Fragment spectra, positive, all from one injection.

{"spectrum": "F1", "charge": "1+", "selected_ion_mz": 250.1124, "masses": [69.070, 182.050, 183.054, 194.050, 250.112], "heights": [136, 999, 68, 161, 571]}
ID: Tentatively N-(3-methylbut-2-enyl)-2-methylsulfanyl-7H-purin-6-amine, CSc1nc(NCC=C(C)C)c2[nH]cnc2n1 (C11H15N5S, [M+H]+). Retention 3.7 min.
Possible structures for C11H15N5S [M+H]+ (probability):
0.62 N-(3-methylbut-2-enyl)-2-methylsulfanyl-7H-purin-6-amine, CSc1nc(NCC=C(C)C)c2[nH]cnc2n1
0.38 none of these
Peak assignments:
250.112 precursor
194.050 C7H8N5S+ loss of C4H8
182.050 C6H8N5S+ loss of C5H8
69.070 C5H9+

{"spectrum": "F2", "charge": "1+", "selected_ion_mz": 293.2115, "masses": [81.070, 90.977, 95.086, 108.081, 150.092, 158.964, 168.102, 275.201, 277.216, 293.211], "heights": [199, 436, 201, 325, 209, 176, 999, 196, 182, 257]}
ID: Ion formula probably C18H29O3+. Much of the strong signal is not assigned to this ion. Retention 3.8 min.

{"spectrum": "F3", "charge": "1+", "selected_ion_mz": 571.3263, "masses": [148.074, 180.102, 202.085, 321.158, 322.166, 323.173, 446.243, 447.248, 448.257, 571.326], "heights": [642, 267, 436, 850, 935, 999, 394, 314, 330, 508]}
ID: Ion formula probably C32H44N4NaO4+. Retention 3.8 min.
Peak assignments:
571.326 precursor
448.257 C25H35N3NaO3+
446.243 C25H33N3NaO3+
322.166 C18H23N2NaO2+•
321.158 C18H22N2NaO2+
202.085 C10H13NNaO2+
180.102 C10H14NO2+
148.074 C7H11NNaO+

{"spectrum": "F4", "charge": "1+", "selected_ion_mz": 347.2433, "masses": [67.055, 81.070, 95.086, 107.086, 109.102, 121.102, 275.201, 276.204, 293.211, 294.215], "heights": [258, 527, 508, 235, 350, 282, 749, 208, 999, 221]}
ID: Ion C18H35O6+, likely [M+H]+ of C18H34O6; structure open. Likely class: Fatty Acyls. Retention 3.8 min.
Possible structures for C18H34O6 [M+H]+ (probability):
0.30 Phloionic acid, O=C(O)CCCCCCCC(O)C(O)CCCCCCCC(=O)O
0.70 none of these
Peak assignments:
293.211 C18H29O3+ loss of 3 H2O
275.201 C18H27O2+ loss of H8O4
121.102 C9H13+
109.102 C8H13+
107.086 C8H11+
95.086 C7H11+
81.070 C6H9+
67.055 C5H7+

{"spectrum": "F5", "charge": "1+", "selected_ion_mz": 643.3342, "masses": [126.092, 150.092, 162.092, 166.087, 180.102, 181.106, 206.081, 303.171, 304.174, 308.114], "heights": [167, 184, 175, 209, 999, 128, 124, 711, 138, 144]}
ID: By mass alone: 150.092 C9H12NO+, 126.092 C7H12NO+. Tentative formulas, best first: C33H47N4O9+, score 0.12. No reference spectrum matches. Retention 3.8 min.

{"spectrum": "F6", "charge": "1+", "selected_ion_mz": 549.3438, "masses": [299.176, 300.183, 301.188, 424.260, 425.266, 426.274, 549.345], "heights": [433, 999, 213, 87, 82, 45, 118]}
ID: Ion formula probably C32H45N4O4+. Likely class: Tetrapyrroles and derivatives. This scan alone may not settle the call. Retention 3.7 min.
Peak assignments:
549.345 precursor
424.260 C25H34N3O3+
300.183 C18H24N2O2+•
299.176 C18H23N2O2+

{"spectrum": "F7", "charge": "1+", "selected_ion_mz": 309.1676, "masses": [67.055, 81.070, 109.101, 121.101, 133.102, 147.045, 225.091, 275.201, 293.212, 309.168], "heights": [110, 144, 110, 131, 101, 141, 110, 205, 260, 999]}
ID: Ion formula probably C15H26NaO5+. Retention 3.8 min.
Peak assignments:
309.168 precursor
147.045 C9H7O2+
133.102 C10H13+
121.101 C9H13+
109.101 C8H13+
81.070 C6H9+
67.055 C5H7+

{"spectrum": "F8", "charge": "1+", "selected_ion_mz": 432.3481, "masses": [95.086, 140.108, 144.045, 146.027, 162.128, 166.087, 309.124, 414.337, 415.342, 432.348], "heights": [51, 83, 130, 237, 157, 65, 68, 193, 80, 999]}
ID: Ion C27H46NO3+, likely [M+H]+ of C27H45NO3; structure open. Likely class: Steroids and steroid derivatives. Retention 3.8 min.
Peak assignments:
432.348 precursor
414.337 C27H44NO2+ loss of H2O
166.087 C9H12NO2+
162.128 C11H16N+
144.045 C9H6NO+
140.108 C8H14NO+
95.086 C7H11+

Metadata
Organism or sample type: Homo sapiens
Mass spectrometer: Q Exactive
Material: feces
Method: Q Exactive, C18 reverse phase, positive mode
Material form: aqueous
Extract: methanol-water (1:1)
Treatment: omnivore diet
Study: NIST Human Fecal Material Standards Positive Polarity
